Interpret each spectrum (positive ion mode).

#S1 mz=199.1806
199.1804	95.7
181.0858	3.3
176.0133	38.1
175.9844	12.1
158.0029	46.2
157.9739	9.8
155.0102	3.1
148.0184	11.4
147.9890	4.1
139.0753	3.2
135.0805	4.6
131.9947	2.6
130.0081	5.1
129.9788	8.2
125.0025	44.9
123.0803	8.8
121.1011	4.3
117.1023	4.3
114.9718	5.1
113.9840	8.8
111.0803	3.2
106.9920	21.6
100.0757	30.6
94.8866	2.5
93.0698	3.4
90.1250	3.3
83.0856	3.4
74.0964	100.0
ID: C11H23N2O+; most likely C11H22N2O as [M+H]+. No structure assigned. Eluted at 14.2 min.

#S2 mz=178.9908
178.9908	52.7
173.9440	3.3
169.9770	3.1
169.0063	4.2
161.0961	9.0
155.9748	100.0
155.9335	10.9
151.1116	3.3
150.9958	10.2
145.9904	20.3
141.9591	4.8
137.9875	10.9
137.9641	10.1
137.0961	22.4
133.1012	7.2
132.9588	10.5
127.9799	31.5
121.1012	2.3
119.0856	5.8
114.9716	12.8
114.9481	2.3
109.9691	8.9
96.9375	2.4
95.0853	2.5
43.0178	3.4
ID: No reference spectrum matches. No formula scored well. Mass differences fit CO to 150.9958. Eluted at 14.2 min.

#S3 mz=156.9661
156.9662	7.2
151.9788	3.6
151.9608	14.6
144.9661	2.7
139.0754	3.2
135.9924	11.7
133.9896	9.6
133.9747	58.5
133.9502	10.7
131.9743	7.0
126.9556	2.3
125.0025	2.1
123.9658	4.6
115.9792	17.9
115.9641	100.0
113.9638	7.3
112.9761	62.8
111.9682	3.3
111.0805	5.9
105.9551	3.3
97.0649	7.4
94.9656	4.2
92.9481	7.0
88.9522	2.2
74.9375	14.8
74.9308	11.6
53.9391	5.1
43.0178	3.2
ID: Likely inorganic or metal-containing ion. (p = 0.80). Eluted at 14.4 min.

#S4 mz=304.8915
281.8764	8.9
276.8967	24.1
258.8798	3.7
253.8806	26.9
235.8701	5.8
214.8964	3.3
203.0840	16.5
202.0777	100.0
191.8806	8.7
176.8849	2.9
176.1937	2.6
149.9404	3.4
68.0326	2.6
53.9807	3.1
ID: Likely inorganic or metal-containing ion. (p = 0.65). Eluted at 14.3 min.

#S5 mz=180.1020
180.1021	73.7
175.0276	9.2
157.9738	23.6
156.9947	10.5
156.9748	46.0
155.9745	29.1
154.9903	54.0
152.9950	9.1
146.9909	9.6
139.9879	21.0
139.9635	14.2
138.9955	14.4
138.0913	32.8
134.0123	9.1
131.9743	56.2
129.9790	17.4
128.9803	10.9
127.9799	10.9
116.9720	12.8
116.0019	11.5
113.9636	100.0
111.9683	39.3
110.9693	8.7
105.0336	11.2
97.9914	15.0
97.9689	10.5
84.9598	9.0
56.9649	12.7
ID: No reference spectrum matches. No formula scored well. Mass differences fit C2H2O to 138.0913. Small ions: 138.0913 C8H12NO+. Eluted at 14.2 min.

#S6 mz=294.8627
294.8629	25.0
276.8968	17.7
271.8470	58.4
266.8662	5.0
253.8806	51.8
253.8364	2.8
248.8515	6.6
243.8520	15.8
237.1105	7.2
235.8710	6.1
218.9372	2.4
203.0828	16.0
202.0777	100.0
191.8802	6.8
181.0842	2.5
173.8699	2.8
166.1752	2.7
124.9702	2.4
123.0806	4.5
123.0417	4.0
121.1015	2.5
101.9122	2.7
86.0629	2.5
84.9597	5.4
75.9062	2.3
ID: Likely inorganic or metal-containing ion. (p = 0.80). Eluted at 14.3 min.

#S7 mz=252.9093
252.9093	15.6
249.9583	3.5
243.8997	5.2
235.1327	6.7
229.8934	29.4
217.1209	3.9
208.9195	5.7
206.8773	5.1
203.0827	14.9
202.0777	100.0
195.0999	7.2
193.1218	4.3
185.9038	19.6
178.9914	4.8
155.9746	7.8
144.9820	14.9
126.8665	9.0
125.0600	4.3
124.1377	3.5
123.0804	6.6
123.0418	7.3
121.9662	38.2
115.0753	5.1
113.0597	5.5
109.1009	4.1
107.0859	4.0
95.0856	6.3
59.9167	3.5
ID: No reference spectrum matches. No formula scored well. Eluted at 14.2 min.

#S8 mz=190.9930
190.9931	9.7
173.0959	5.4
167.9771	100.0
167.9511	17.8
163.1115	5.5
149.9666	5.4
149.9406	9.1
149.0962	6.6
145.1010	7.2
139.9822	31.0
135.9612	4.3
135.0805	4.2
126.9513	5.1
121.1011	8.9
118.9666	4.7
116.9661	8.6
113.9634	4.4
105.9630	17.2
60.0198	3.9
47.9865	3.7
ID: Likely inorganic or metal-containing ion. (p = 0.80). Eluted at 14.6 min.

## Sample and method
Instrument: Orbitrap Exploris 480
Run type: blank
Method: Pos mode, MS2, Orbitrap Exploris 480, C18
Project: DOM Interlab Ring Trial LCMS - Lab 26
Accession: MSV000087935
